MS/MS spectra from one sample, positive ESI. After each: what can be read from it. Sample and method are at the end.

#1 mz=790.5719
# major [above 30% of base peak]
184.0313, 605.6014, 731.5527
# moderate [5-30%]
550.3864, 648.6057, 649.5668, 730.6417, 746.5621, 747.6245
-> Ion C46H81NO7P+, likely [M+H]+ of C46H80NO7P; structure open. This scan alone may not settle the call. Eluted at 19.4 min.
Assigned peaks: 746.5621 = C45H79O6P+•; 649.5668 = C41H78O3P+; 648.6057 = C45H78NO+; 605.6014 = C44H77+; 550.3864 = C28H57NO7P+

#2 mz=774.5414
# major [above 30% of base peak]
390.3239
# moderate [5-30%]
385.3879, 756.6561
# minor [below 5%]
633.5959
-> Tentative composition C45H77NO7P+. This scan alone may not settle the call. Eluted at 19.9 min.

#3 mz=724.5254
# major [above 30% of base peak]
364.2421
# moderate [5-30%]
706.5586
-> Tentative composition C41H75NO7P+. This scan alone may not settle the call. Eluted at 20.2 min.

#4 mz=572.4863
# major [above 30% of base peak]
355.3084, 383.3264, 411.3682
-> Composition C33H66NO6+; not identified further. This scan alone may not settle the call. Eluted at 20.8 min.

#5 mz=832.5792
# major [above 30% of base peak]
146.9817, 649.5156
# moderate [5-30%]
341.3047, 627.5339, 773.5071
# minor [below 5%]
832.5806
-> Tentatively the lipid PC 38:4 (C46H84NO8P, [M+Na]+). Eluted at 20.9 min.
Assigned peaks: 832.5806 = precursor; 773.5071 = C43H75NaO8P+ (loss of C3H9N); 627.5339 = C41H71O4+; 341.3047 = C21H41O3+; 146.9817 = C2H5NaO4P+

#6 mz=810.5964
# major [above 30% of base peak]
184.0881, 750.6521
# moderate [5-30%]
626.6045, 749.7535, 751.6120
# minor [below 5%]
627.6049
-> Tentative composition C46H85NO8P+. This scan alone may not settle the call. Some main peaks are unassigned, so the spectrum may be mixed. Eluted at 20.9 min.

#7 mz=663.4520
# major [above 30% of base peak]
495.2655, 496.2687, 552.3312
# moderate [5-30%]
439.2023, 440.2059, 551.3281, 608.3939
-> Likely Tris(2,4-di-tert-butylphenyl)phosphate, CC(C)(C)c1ccc(OP(=O)(Oc2ccc(C(C)(C)C)cc2C(C)(C)C)Oc2ccc(C(C)(C)C)cc2C(C)(C)C)c(C(C)(C)C)c1 (C42H63O4P, [M+H]+). Eluted at 21.2 min.

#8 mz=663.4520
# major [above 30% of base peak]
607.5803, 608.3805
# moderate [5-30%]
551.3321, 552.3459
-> Composition C42H64O4P+; not identified further. This scan alone may not settle the call. Some main peaks are unassigned, so the spectrum may be mixed. Eluted at 21.2 min.

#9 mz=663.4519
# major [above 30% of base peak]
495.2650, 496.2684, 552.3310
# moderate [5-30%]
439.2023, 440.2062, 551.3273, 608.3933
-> Likely Tris(2,4-di-tert-butylphenyl)phosphate, CC(C)(C)c1ccc(OP(=O)(Oc2ccc(C(C)(C)C)cc2C(C)(C)C)Oc2ccc(C(C)(C)C)cc2C(C)(C)C)c(C(C)(C)C)c1 (C42H63O4P, [M+H]+). Eluted at 21.3 min.

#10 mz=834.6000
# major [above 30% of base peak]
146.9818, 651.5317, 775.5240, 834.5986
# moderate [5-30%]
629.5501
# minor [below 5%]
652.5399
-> Tentative composition C46H86NNaO8P+. Eluted at 21.4 min.
Assigned peaks: 834.5986 = precursor; 775.5240 = C43H77NaO8P+ (loss of C3H9N); 629.5501 = C41H73O4+; 146.9818 = C2H5NaO4P+

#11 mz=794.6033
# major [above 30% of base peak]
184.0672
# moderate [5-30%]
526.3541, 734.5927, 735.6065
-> Composition C46H85NO7P+; not identified further. Some main peaks are unassigned, so the spectrum may be mixed. Eluted at 21.5 min.

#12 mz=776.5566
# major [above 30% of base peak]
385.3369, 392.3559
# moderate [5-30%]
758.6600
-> Tentatively the lipid PE 40:5 (C45H80NO8P, [M+H-H2O]+). This scan alone may not settle the call. Eluted at 21.5 min.

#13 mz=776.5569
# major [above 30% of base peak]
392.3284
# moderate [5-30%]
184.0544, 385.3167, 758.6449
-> Composition C45H79NO7P+; not identified further. Class: Glycerophospholipids. This scan alone may not settle the call. Eluted at 21.7 min.
Assigned peaks: 392.3284 = C21H47NO3P+

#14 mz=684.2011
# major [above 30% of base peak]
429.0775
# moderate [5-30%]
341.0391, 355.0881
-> Likely siloxane background ion. This scan alone may not settle the call. Eluted at 21.7 min.

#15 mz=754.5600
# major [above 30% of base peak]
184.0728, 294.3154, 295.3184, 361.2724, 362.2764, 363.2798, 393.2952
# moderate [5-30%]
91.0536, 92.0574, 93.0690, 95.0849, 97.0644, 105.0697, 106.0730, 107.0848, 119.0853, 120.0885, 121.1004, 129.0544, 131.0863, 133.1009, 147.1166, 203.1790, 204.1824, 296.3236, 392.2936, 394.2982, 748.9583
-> Fragments with one fitting formula: 147.1166 C11H15+, 133.1009 C10H13+, 129.0544 C6H9O3+, 121.1004 C9H13+, 119.0853 C9H11+, 107.0848 C8H11+, 105.0697 C8H9+, 97.0644 C6H9O+, 95.0849 C7H11+, 91.0536 C7H7+. Eluted at 21.9 min.

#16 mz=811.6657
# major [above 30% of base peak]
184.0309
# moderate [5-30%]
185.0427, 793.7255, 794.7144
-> Tentatively the lipid SM 42:3;O2 (C47H91N2O6P, [M+H]+). Eluted at 22.3 min.

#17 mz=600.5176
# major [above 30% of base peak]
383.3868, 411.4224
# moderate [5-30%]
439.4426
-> Composition C35H70NO6+; not identified further. This scan alone may not settle the call. Eluted at 22.3 min.

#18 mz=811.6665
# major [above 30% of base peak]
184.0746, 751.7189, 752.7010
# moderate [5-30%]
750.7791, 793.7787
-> Likely the lipid SM 42:3;O2 (C47H91N2O6P, [M+H]+). Eluted at 22.5 min.

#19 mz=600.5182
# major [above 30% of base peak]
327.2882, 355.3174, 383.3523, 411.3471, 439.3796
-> Composition C35H70NO6+; not identified further. Class: Glycerolipids. Eluted at 22.5 min.
Assigned peaks: 411.3471 = C25H47O4+; 383.3523 = C24H47O3+; 327.2882 = C20H39O3+

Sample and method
Species: Homo sapiens
Acquired on: LTQ Velos ETD
This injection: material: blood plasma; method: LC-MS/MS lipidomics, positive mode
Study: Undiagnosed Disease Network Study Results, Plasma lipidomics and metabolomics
